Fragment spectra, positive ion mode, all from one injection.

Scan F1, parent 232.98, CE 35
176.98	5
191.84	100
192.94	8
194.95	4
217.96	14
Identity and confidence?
Likely inorganic or metal-containing ion. A better scan would help confirm this. It comes off at 9.6 min.

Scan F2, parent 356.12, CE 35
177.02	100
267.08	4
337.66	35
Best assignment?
Ion formula probably C12H22NO11+. This ion alone may not settle the call. It comes off at 9.9 min.

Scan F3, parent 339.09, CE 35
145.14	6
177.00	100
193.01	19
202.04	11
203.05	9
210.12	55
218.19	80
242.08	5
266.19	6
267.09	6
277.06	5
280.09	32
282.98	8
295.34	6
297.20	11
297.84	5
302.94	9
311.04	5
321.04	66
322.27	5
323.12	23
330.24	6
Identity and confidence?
Ion formula C12H19O11+; adduct and structure open. A better scan would help confirm this. It comes off at 9.9 min.

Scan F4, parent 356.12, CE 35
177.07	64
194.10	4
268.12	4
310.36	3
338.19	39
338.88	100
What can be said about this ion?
Ion formula probably C12H22NO11+. This ion alone may not settle the call. It comes off at 10.0 min.

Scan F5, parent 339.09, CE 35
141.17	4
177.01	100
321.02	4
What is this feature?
Ion formula C12H19O11+; adduct and structure open. A better scan would help confirm this. It comes off at 9.8 min.

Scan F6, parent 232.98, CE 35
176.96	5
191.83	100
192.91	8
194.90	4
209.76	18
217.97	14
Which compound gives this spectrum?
Likely inorganic or metal-containing ion. It comes off at 9.5 min.

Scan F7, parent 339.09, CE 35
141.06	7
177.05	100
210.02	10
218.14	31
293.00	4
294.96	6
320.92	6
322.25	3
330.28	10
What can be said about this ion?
Ion formula C12H19O11+; adduct and structure open. A better scan would help confirm this. It comes off at 9.9 min.

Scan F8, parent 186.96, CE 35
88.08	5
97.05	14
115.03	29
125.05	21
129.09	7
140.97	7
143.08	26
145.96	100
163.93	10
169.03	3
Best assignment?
Likely inorganic or metal-containing ion. A better scan would help confirm this. It comes off at 9.7 min.

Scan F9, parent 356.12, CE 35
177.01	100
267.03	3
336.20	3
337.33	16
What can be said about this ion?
Ion formula probably C12H22NO11+. This ion alone may not settle the call. It comes off at 9.8 min.

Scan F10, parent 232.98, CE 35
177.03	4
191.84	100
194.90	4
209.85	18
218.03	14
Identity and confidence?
Likely inorganic or metal-containing ion. It comes off at 9.8 min.

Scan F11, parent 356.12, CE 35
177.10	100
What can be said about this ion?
Ion formula probably C12H22NO11+. This ion alone may not settle the call. It comes off at 9.9 min.

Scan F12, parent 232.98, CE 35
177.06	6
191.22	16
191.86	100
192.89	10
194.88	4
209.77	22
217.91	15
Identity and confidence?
Likely inorganic or metal-containing ion. It comes off at 9.3 min.

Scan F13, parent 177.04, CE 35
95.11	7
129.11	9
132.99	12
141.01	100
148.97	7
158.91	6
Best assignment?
Ion formula probably C6H9O6+. It comes off at 9.9 min.

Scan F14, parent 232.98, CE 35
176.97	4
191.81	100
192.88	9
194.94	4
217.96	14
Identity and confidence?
Likely inorganic or metal-containing ion. A better scan would help confirm this. It comes off at 9.7 min.

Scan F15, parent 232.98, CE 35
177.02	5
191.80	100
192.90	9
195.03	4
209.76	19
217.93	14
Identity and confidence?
Likely inorganic or metal-containing ion. It comes off at 9.4 min.

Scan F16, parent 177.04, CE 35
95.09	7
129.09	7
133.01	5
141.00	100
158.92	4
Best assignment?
Ion formula C6H9O6+; adduct and structure open. A better scan would help confirm this. It comes off at 9.8 min.

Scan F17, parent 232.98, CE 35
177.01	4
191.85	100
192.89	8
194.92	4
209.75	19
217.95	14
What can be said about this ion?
Likely inorganic or metal-containing ion. A better scan would help confirm this. It comes off at 9.3 min.

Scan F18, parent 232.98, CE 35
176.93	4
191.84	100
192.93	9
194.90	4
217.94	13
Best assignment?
Likely inorganic or metal-containing ion. A better scan would help confirm this. It comes off at 9.5 min.

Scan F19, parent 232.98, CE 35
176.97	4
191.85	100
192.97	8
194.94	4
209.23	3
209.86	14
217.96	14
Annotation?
Likely inorganic or metal-containing ion. A better scan would help confirm this. It comes off at 9.4 min.

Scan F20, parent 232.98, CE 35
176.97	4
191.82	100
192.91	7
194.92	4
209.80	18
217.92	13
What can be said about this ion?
Likely inorganic or metal-containing ion. A better scan would help confirm this. It comes off at 9.7 min.

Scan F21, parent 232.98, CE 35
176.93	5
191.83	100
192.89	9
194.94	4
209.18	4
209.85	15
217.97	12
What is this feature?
Likely inorganic or metal-containing ion. A better scan would help confirm this. It comes off at 9.6 min.

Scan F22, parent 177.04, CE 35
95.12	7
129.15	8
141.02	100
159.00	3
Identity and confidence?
Ion formula probably C6H9O6+. A better scan would help confirm this. It comes off at 9.9 min.

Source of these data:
Listed for the study as a whole: Physcomitrium patens, blank sample
Instrument: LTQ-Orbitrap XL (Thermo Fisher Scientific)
Sample metadata: strain: Gransden; tissue: gametophore; treatment: 18O treatment; organism: Physcomitrium patens
Data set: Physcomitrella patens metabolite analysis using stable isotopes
